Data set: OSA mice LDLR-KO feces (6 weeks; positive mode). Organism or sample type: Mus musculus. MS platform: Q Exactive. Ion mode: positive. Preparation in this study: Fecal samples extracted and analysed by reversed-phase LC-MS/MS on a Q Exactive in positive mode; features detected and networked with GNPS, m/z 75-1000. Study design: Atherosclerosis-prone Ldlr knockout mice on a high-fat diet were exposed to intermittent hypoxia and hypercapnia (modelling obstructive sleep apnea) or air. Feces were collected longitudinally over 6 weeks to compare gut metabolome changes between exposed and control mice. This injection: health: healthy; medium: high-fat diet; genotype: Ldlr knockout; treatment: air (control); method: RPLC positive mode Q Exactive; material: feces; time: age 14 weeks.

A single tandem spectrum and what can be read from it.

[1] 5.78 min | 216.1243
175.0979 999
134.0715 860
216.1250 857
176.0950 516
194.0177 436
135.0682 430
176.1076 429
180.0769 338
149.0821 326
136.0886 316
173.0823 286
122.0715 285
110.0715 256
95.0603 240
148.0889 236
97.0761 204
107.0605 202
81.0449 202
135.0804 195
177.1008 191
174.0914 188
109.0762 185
Ion formula C11H14N5+; adduct and structure open. This scan alone may not settle the call.
Annotated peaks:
- 81.0449: C4H5N2+ (loss of C7H9N3)
- 95.0603: C5H7N2+ (loss of C6H7N3)
- 97.0761: C5H9N2+ (loss of C6H5N3)
- 107.0605: C6H7N2+ (loss of C5H7N3)
- 109.0762: C6H9N2+ (loss of C5H5N3)
- 110.0715: C5H8N3+ (loss of C6H6N2)
- 122.0715: C6H8N3+ (loss of C5H6N2)
- 134.0715: C7H8N3+ (loss of C4H6N2)
- 149.0821: C7H9N4+ (loss of C4H5N)
- 173.0823: C9H9N4+ (loss of C2H5N)
- 175.0979: C9H11N4+ (loss of C2H3N)
- 216.1250: C11H14N5+ (precursor)
